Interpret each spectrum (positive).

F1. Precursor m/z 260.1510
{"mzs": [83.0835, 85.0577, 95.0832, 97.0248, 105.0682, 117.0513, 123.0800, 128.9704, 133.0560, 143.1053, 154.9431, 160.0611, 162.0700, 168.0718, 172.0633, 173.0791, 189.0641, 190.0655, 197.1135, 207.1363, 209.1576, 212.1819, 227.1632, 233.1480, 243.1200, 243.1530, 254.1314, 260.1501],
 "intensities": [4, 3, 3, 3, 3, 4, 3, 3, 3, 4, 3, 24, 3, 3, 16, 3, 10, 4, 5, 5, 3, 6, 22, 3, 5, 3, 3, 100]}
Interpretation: Tentative composition C13H18N5O+. A better scan would help confirm this. Observed at 2.8 min.

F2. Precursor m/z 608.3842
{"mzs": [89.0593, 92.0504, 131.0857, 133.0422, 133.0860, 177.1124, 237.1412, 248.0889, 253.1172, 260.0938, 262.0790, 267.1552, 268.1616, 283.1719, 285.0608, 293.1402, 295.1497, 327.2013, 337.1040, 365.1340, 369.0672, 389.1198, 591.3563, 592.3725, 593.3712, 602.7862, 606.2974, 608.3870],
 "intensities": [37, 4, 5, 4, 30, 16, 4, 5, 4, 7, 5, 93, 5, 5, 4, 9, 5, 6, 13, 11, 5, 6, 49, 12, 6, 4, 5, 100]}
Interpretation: Composition C26H58NO14+; not identified further. Class: Organooxygen compounds. Observed at 2.8 min.
Peak formulas, by exact mass: 89.0593: C4H9O2+ | 131.0857: C10H11+ | 133.0860: C6H13O3+ | 177.1124: C8H17O4+ | 285.0608: C12H13O8+ | 293.1402: C19H19NO2+• | 327.2013: C14H31O8+ | 591.3563: C26H55O14+ | 608.3870: C26H58NO14+ (precursor)

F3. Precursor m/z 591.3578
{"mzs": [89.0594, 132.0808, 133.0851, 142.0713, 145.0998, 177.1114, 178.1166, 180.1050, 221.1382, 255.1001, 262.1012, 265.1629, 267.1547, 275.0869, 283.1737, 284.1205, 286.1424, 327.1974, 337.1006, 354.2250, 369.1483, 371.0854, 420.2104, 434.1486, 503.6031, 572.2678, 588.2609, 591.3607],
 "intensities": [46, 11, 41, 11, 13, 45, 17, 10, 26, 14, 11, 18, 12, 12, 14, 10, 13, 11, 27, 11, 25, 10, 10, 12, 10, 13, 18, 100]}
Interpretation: [M+H]+ of C26H54O14, probably HO-PEG13-OH, OCCOCCOCCOCCOCCOCCOCCOCCOCCOCCOCCOCCOCCO. Observed at 2.8 min.

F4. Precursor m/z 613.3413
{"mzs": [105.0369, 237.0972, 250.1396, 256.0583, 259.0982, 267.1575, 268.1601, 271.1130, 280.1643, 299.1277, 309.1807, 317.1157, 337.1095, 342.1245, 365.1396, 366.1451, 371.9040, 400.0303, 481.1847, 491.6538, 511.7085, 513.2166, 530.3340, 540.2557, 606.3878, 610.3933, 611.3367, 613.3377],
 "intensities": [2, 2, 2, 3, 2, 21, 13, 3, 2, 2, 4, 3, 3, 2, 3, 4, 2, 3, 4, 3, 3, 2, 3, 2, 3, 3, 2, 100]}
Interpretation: Composition C26H54NaO14+; not identified further. This ion alone may not settle the call. Observed at 2.8 min.

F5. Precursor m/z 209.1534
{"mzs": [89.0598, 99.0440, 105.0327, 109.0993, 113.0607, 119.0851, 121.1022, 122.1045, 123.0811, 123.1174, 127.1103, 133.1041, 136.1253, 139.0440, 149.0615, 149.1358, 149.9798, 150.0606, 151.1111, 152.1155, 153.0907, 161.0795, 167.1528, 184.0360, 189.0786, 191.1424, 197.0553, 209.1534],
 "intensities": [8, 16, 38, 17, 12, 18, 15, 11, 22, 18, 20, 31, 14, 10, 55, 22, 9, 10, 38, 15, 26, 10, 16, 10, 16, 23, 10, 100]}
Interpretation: Composition C13H21O2+; not identified further. Observed at 2.8 min.

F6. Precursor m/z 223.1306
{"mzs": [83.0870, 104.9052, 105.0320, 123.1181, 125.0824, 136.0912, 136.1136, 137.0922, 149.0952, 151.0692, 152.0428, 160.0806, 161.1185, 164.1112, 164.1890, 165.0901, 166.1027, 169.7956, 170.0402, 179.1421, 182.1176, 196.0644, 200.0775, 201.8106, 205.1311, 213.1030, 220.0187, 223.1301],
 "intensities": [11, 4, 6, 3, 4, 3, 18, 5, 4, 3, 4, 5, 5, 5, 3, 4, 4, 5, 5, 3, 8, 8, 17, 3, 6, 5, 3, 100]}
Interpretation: Tentative composition C11H20NaO3+. A better scan would help confirm this. Observed at 2.8 min.

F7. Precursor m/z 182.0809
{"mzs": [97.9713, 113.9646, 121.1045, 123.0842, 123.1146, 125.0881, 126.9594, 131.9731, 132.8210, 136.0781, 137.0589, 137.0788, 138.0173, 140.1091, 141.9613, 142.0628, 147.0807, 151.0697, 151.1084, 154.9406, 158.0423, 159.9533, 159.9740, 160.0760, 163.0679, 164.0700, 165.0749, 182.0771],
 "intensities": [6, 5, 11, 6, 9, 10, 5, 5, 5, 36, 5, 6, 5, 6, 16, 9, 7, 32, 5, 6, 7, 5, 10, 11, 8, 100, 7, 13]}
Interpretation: Tentatively CCNc1c(O)cccc1C(=O)O or a related isomer (C9H11NO3, [M+H]+). Observed at 2.9 min.

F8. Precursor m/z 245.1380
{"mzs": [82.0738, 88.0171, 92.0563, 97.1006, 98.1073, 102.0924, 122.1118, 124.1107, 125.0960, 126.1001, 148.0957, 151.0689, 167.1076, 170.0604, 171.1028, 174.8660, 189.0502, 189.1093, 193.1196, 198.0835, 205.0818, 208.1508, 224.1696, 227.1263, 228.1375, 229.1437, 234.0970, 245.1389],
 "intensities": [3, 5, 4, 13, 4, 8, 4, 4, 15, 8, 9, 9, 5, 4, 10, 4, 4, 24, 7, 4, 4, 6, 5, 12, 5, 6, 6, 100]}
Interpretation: Tentative composition C12H21O5+. A better scan would help confirm this. Observed at 2.9 min.

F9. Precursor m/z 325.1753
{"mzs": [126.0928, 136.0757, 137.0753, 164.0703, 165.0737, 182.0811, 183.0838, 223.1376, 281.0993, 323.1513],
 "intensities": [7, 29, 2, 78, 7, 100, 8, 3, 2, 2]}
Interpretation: Tentative composition C16H25N2O5+. This ion alone may not settle the call. Observed at 2.9 min.
Peak formulas, by exact mass: 136.0757: C8H10NO+ | 164.0703: C9H10NO2+ | 182.0811: C9H12NO3+

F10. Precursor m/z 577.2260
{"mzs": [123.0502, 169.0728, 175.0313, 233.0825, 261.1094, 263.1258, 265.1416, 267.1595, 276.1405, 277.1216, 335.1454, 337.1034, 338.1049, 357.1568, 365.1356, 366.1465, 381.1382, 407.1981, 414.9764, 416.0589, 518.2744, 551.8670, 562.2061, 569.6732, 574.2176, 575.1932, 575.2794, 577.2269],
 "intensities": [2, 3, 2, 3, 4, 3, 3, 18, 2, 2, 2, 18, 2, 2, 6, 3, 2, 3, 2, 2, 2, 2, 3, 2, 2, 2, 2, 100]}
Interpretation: Tentative composition C27H38NaO12+. A better scan would help confirm this. Observed at 2.9 min.
Peak formulas, by exact mass: 261.1094: C13H18NaO4+ | 263.1258: C13H20NaO4+ | 265.1416: C13H22NaO4+ | 267.1595: C15H23O4+ | 277.1216: C19H17O2+ | 335.1454: C16H24NaO6+ | 337.1034: C18H18NaO5+ | 365.1356: C20H22NaO5+ | 381.1382: C15H25O11+ | 577.2269: C27H38NaO12+ (precursor)

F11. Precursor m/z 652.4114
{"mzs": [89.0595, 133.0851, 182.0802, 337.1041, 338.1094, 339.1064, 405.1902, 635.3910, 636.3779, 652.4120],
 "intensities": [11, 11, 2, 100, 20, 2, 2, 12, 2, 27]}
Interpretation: Tentative composition C28H62NO15+. A better scan would help confirm this. Observed at 2.9 min.

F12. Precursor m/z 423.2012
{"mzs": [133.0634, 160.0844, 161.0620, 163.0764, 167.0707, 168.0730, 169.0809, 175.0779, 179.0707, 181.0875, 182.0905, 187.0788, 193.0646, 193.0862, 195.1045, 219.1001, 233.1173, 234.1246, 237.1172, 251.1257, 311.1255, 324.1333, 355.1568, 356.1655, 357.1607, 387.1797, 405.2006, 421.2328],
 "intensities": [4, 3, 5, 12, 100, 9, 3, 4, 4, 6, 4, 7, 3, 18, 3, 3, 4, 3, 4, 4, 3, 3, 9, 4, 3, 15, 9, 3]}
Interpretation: C22H31O8+; most likely C22H30O8 as [M+H]+. No structure assigned. A better scan would help confirm this. Observed at 2.9 min.
Peak formulas, by exact mass: 167.0707: C9H11O3+ | 193.0862: C11H13O3+ | 233.1173: C14H17O3+ | 387.1797: C22H27O6+
Ranked candidates for C22H30O8 [M+H]+: 0.30 5,5'-Dimethoxysecoisolariciresinol, COc1cc(CC(CO)C(CO)Cc2cc(OC)c(O)c(OC)c2)cc(OC)c1O | 0.03 COc1cc(O)c(C(O)C(C)C(CO)Cc2cc(O)c(OC)c(OC)c2)cc1OC (in silico) | 0.67 other

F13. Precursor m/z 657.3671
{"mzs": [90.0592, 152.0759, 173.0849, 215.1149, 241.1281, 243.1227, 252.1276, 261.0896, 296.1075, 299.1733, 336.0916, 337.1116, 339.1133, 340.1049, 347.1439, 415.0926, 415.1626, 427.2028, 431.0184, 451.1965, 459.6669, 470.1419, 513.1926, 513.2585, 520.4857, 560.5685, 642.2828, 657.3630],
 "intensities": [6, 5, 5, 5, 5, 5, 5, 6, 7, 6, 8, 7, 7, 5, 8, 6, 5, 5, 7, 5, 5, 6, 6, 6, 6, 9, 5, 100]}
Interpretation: Tentative composition C28H58NaO15+. This ion alone may not settle the call. Observed at 2.9 min.

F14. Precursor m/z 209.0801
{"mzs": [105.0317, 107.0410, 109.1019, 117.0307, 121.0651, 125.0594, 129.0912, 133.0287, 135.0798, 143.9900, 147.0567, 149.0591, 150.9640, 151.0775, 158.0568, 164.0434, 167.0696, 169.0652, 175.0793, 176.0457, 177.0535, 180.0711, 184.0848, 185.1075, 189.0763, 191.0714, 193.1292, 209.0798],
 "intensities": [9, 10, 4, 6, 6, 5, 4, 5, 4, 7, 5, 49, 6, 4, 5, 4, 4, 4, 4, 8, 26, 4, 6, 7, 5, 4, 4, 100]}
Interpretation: Tentative composition C11H13O4+. Observed at 2.9 min.
Peak formulas, by exact mass: 109.1019: C8H13+ | 121.0651: C8H9O+ | 125.0594: C7H9O2+ | 133.0287: C8H5O2+ | 135.0798: C9H11O+ | 149.0591: C9H9O2+ | 167.0696: C9H11O3+ | 176.0457: C10H8O3+• | 177.0535: C10H9O3+ | 209.0798: C11H13O4+ (precursor)

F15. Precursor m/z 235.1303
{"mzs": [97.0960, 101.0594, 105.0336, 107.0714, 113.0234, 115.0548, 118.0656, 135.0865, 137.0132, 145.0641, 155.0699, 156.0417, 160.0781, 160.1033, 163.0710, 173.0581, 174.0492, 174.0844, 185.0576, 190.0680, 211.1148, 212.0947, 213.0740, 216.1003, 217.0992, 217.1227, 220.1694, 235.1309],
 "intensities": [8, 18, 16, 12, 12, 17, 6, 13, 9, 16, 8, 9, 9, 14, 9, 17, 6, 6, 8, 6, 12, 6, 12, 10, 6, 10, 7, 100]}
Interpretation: Tentative composition C12H20NaO3+. Observed at 2.9 min.

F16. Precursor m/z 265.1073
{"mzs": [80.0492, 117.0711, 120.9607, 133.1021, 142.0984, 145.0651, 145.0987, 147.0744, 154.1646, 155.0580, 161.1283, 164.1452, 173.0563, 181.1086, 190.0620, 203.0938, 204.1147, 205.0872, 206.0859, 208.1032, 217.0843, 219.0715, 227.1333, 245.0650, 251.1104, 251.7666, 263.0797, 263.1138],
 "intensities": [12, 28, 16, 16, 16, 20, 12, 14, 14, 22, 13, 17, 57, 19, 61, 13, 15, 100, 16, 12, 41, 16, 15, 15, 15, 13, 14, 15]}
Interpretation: Tentative composition C14H17O5+. Observed at 2.9 min.

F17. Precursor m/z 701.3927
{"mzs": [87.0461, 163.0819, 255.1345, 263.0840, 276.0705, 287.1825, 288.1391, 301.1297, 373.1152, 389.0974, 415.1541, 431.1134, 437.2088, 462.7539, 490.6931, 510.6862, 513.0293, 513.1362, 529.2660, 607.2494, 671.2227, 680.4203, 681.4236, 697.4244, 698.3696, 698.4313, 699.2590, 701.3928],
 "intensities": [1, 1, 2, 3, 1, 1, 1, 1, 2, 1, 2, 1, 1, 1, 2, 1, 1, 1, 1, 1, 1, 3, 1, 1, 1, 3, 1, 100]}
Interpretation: Tentative composition C30H62NaO16+. This ion alone may not settle the call. Observed at 2.9 min.

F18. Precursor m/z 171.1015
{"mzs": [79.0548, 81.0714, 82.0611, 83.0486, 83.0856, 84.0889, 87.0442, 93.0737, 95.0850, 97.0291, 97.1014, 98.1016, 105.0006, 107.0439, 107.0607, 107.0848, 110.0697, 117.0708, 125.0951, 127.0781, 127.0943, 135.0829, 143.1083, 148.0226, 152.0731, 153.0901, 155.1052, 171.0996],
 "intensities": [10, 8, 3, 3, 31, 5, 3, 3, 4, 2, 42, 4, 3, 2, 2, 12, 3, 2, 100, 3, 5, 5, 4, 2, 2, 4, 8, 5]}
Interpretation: Composition C9H15O3+; not identified further. A better scan would help confirm this. Observed at 3.0 min.
Peak formulas, by exact mass: 79.0548: C6H7+ | 83.0856: C6H11+ | 95.0850: C7H11+ | 97.1014: C7H13+ | 107.0848: C8H11+ | 125.0951: C8H13O+ | 153.0901: C9H13O2+ | 171.0996: C9H15O3+ (precursor)
Ranked candidates for C9H14O3 [M+H]+: 0.05 3-butyl-3-methyloxolane-2,5-dione, CCCCC1(C)CC(=O)OC1=O | 0.04 3,3,4,4-tetramethyloxane-2,6-dione, CC1(C)CC(=O)OC(=O)C1(C)C | 0.03 3-methyl-3-propyloxane-2,6-dione, CCCC1(C)CCC(=O)OC1=O | 0.88 other

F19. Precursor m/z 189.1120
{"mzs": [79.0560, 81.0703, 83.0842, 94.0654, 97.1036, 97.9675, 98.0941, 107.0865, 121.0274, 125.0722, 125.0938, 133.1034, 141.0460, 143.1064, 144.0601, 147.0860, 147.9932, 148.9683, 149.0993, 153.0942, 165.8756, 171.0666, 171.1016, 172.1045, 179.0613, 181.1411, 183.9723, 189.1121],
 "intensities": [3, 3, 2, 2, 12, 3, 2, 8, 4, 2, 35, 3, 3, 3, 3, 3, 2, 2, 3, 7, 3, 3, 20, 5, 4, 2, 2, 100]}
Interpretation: Composition C9H17O4+; not identified further. A better scan would help confirm this. Observed at 3.0 min.

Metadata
Organism or sample type: Homo sapiens
Instrument: maXis
Material: feces
Title: Danone fermentation study
Repository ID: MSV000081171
